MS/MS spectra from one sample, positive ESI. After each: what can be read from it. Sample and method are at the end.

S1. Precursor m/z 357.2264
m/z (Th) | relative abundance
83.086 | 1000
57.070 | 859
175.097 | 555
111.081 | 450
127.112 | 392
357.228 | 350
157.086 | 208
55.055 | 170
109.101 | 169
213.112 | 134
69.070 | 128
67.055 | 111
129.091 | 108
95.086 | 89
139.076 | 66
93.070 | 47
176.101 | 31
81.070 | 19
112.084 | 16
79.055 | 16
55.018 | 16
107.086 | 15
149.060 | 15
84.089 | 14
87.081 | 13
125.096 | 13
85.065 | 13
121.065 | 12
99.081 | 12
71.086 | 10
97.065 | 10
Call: Tentative composition C19H33O6+. Elutes at 340 s.
Assigned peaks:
55.055 C4H7+
57.070 C4H9+
67.055 C5H7+
69.070 C5H9+
83.086 C6H11+
93.070 C7H9+
95.086 C7H11+
109.101 C8H13+
111.081 C7H11O+
127.112 C8H15O+
129.091 C7H13O2+
139.076 C8H11O2+
157.086 C8H13O3+
175.097 C8H15O4+
213.112 C11H17O4+
357.228 C19H33O6+ precursor

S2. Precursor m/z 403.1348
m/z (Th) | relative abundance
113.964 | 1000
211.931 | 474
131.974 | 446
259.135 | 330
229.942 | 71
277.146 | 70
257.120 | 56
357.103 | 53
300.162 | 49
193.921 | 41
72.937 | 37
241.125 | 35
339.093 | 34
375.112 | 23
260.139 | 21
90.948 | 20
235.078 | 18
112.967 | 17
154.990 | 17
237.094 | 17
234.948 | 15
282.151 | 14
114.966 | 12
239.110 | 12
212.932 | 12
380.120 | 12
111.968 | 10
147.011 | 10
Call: Reads as iron adduct ion (FeC16H31N2O4S+). Elutes at 341 s.

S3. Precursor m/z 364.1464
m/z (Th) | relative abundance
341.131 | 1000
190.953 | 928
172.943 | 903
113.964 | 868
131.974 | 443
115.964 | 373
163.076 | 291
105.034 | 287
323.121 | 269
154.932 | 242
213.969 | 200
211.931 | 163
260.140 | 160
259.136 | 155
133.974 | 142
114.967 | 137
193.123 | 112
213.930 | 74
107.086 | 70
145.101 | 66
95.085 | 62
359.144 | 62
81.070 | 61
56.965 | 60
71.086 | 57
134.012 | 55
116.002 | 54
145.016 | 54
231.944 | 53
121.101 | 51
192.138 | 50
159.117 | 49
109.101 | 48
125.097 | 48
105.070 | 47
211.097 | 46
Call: Small ions: 145.101 C11H13+, 121.101 C9H13+, 107.086 C8H11+, 95.085 C7H11+, 81.070 C6H9+, 71.086 C5H11+. Elutes at 342 s.

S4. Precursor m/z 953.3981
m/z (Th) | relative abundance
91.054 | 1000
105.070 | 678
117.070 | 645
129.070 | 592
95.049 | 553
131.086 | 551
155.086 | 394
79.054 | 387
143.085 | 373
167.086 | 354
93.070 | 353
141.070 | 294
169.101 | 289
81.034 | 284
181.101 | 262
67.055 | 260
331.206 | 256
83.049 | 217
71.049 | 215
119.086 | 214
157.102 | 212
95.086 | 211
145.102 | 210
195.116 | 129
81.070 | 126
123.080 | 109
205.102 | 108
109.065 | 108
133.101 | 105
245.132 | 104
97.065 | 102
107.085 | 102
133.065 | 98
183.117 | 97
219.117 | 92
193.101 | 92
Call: Small ions: 169.101 C13H13+, 157.102 C12H13+, 155.086 C12H11+, 145.102 C11H13+, 143.085 C11H11+, 141.070 C11H9+, 133.101 C10H13+, 131.086 C10H11+, 129.070 C10H9+, 119.086 C9H11+, 117.070 C9H9+, 109.065 C7H9O+, 107.085 C8H11+, 105.070 C8H9+, 97.065 C6H9O+, 95.086 C7H11+, 93.070 C7H9+, 91.054 C7H7+, 83.049 C5H7O+, 81.070 C6H9+, 81.034 C5H5O+, 79.054 C6H7+, 71.049 C4H7O+, 67.055 C5H7+. Elutes at 343 s.

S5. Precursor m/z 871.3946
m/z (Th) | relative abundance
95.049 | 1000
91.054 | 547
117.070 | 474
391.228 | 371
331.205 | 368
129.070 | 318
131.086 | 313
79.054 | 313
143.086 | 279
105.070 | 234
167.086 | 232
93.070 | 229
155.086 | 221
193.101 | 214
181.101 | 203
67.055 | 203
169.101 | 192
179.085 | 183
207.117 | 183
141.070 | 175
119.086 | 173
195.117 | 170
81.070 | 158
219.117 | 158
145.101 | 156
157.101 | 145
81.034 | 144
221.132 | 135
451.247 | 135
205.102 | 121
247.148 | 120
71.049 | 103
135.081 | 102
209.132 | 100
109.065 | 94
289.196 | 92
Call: Small ions: 169.101 C13H13+, 157.101 C12H13+, 155.086 C12H11+, 145.101 C11H13+, 143.086 C11H11+, 141.070 C11H9+, 135.081 C9H11O+, 131.086 C10H11+, 129.070 C10H9+, 119.086 C9H11+, 117.070 C9H9+, 109.065 C7H9O+, 105.070 C8H9+, 93.070 C7H9+, 91.054 C7H7+, 81.070 C6H9+, 81.034 C5H5O+, 79.054 C6H7+, 71.049 C4H7O+, 67.055 C5H7+. Elutes at 343 s.

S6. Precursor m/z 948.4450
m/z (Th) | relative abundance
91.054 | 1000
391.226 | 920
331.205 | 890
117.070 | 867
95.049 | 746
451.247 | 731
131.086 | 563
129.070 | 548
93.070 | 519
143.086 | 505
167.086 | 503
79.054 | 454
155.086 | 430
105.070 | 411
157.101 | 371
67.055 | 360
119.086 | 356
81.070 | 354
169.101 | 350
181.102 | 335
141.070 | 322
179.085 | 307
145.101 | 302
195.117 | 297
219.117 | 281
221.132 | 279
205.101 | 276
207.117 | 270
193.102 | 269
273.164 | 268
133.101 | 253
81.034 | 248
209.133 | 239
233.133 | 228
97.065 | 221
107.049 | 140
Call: Small ions: 169.101 C13H13+, 157.101 C12H13+, 155.086 C12H11+, 145.101 C11H13+, 143.086 C11H11+, 141.070 C11H9+, 133.101 C10H13+, 131.086 C10H11+, 129.070 C10H9+, 119.086 C9H11+, 117.070 C9H9+, 107.049 C7H7O+, 105.070 C8H9+, 97.065 C6H9O+, 93.070 C7H9+, 91.054 C7H7+, 81.070 C6H9+, 81.034 C5H5O+, 79.054 C6H7+, 67.055 C5H7+. Elutes at 344 s.

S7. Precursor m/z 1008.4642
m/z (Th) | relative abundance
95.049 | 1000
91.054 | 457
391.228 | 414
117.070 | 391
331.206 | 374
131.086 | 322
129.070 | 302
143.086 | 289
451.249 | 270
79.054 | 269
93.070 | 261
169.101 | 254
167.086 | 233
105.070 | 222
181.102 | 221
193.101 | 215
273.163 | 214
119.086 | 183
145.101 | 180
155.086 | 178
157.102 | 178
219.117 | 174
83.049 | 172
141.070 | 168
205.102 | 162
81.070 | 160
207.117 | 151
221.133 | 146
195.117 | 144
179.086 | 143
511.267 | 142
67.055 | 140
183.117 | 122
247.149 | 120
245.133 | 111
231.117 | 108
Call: Small ions: 169.101 C13H13+, 157.102 C12H13+, 155.086 C12H11+, 145.101 C11H13+, 143.086 C11H11+, 141.070 C11H9+, 131.086 C10H11+, 129.070 C10H9+, 119.086 C9H11+, 117.070 C9H9+, 105.070 C8H9+, 95.049 C6H7O+, 93.070 C7H9+, 91.054 C7H7+, 83.049 C5H7O+, 81.070 C6H9+, 79.054 C6H7+, 67.055 C5H7+. Elutes at 344 s.

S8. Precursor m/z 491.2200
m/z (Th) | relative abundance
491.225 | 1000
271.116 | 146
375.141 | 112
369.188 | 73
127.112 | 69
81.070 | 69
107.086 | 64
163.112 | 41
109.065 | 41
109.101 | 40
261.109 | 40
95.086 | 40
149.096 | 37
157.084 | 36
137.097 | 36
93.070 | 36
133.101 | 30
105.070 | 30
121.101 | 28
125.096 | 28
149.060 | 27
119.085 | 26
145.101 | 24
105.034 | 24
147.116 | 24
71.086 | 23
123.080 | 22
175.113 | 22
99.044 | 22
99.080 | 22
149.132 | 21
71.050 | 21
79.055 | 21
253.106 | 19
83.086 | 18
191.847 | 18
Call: Small ions: 149.132 C11H17+, 147.116 C11H15+, 145.101 C11H13+, 137.097 C9H13O+, 133.101 C10H13+, 121.101 C9H13+, 119.085 C9H11+, 109.101 C8H13+, 107.086 C8H11+, 105.070 C8H9+, 95.086 C7H11+, 93.070 C7H9+, 83.086 C6H11+, 81.070 C6H9+, 79.055 C6H7+, 71.086 C5H11+, 71.050 C4H7O+. Tentative formulas, best first: C25H35N2O6S+ (96% of fragment height). Elutes at 344 s.

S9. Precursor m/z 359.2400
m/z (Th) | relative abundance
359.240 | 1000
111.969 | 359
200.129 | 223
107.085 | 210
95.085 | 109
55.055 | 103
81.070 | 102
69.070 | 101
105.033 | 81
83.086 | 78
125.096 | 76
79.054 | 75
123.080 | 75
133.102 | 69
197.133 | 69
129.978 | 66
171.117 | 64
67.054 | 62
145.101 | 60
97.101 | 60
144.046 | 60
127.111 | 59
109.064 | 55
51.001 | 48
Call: Tentative composition C17H36NaO6+. Another ion of the same compound would help confirm this. Elutes at 345 s.
Assigned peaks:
55.055 C4H7+
67.054 C5H7+
69.070 C5H9+
79.054 C6H7+
81.070 C6H9+
83.086 C6H11+
95.085 C7H11+
97.101 C7H13+
105.033 C7H5O+
107.085 C8H11+
109.064 C7H9O+
123.080 C8H11O+
125.096 C8H13O+
127.111 C8H15O+
133.102 C10H13+
145.101 C11H13+
171.117 C13H15+
359.240 C17H36NaO6+ precursor

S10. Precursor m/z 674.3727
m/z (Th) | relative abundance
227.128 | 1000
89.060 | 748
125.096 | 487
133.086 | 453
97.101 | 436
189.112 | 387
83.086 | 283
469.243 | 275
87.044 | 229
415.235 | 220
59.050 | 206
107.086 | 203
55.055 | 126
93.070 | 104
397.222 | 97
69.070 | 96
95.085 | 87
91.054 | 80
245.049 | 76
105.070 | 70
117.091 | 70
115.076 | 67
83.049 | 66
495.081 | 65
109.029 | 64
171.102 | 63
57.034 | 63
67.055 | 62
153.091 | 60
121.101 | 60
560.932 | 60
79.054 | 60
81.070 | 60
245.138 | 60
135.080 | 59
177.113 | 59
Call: Small ions: 171.102 C9H15O3+, 133.086 C6H13O3+, 125.096 C8H13O+, 121.101 C9H13+, 117.091 C6H13O2+, 115.076 C6H11O2+, 109.029 C6H5O2+, 107.086 C8H11+, 105.070 C8H9+, 97.101 C7H13+, 95.085 C7H11+, 93.070 C7H9+, 91.054 C7H7+, 89.060 C4H9O2+, 87.044 C4H7O2+, 83.086 C6H11+, 83.049 C5H7O+, 81.070 C6H9+, 79.054 C6H7+, 69.070 C5H9+, 67.055 C5H7+, 59.050 C3H7O+, 57.034 C3H5O+, 55.055 C4H7+. Tentative formulas, best first: C33H56NO13+ (100% of fragment height). Elutes at 345 s.

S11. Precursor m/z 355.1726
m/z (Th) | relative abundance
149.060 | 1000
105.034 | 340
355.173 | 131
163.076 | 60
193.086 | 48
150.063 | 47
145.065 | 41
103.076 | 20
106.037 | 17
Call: Unassigned. Elutes at 345 s.

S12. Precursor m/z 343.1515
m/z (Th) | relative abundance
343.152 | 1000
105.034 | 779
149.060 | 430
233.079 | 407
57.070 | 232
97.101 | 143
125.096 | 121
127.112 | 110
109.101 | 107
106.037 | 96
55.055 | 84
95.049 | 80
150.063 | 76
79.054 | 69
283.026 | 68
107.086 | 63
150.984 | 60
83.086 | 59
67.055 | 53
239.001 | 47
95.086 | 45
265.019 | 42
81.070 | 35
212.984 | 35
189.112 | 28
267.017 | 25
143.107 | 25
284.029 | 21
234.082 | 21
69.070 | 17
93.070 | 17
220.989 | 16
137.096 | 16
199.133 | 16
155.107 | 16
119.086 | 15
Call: Small ions: 125.096 C8H13O+, 109.101 C8H13+, 107.086 C8H11+, 97.101 C7H13+, 95.086 C7H11+, 95.049 C6H7O+, 83.086 C6H11+, 79.054 C6H7+, 67.055 C5H7+, 57.070 C4H9+, 55.055 C4H7+. Elutes at 346 s.

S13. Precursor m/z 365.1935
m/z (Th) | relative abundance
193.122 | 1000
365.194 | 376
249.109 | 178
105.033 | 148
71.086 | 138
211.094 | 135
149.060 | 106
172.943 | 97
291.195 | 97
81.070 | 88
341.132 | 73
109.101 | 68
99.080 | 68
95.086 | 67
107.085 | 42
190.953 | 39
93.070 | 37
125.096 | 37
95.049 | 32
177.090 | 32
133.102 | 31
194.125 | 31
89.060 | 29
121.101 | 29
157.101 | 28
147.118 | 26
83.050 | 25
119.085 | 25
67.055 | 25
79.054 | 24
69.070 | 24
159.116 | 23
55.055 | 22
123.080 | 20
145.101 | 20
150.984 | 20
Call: Small ions: 109.101 C8H13+, 95.086 C7H11+, 81.070 C6H9+, 71.086 C5H11+. Tentative formulas, best first: C18H30NaO6+ (87% of fragment height). Elutes at 346 s.

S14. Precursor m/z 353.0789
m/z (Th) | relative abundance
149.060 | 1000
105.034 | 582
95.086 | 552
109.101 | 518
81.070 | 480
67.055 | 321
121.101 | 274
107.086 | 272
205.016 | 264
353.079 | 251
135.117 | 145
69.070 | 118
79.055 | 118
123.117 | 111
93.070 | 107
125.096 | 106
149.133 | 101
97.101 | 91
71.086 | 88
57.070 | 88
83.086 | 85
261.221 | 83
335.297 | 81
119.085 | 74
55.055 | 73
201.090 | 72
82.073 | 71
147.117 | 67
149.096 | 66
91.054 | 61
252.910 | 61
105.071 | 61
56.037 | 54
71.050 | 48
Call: Ion C18H18KO5+, likely [M+K]+ of C18H18O5; structure open. This scan alone may not settle the call. Elutes at 348 s.
Assigned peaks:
55.055 C4H7+
57.070 C4H9+
67.055 C5H7+
69.070 C5H9+
71.050 C4H7O+
71.086 C5H11+
79.055 C6H7+
81.070 C6H9+
83.086 C6H11+
91.054 C7H7+
93.070 C7H9+
95.086 C7H11+
97.101 C7H13+
105.034 C7H5O+
105.071 C8H9+
107.086 C8H11+
109.101 C8H13+
119.085 C9H11+
121.101 C9H13+
125.096 C8H13O+
135.117 C10H15+
147.117 C11H15+
149.060 C9H9O2+
149.096 C10H13O+
201.090 C13H13O2+
353.079 C18H18KO5+ precursor

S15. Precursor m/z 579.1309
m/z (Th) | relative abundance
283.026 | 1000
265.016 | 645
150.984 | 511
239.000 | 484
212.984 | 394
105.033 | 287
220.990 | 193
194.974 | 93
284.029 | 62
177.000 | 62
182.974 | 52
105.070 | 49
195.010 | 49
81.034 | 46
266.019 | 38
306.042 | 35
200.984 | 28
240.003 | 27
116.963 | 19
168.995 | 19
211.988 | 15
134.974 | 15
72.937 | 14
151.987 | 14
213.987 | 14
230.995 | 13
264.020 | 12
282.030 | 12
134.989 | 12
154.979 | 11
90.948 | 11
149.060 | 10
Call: Tentative formulas, best first: C30H27O10S+ (95% of fragment height). Elutes at 349 s.

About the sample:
Mass spectrometer: Q Exactive
Run type: blank
Method: C18 RP-UHPLC Q Exactive positive
Data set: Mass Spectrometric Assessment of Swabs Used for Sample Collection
